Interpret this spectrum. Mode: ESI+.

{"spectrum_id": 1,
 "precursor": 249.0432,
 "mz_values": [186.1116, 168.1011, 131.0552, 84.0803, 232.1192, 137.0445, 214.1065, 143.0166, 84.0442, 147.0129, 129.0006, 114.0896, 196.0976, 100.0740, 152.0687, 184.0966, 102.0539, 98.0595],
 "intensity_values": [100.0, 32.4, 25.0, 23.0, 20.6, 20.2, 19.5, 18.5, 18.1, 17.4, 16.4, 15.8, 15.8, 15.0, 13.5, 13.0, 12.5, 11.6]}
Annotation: By mass alone: 84.0442 C4H6NO+. Often a marker: 84.0442 (glutamate or glutamine fragment); isomers are possible. Formula: undetermined. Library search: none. Eluted at 15 s.

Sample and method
Organism: Mus musculus
Instrument: maXis
Study design: Mice expressing Cre in ChAT or TH neurons were given DREADD stimulation or control injections, and fecal pellets (before and after injection) and cecal content were profiled by metabolomics. The design compares activated versus control mice, across time and gut site.
Material: fecal pellet
Time: post-injection day 9
Genotype: ChAT-Cre
Extract: 50% methanol
Latitude and longitude as deposited: 34.15 N, 118.14 W
Treatment: DREADD stimulation
Method: C18 UHPLC maXis positive
Study: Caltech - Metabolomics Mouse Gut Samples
Keywords: mouse, fecal, cecum
MassIVE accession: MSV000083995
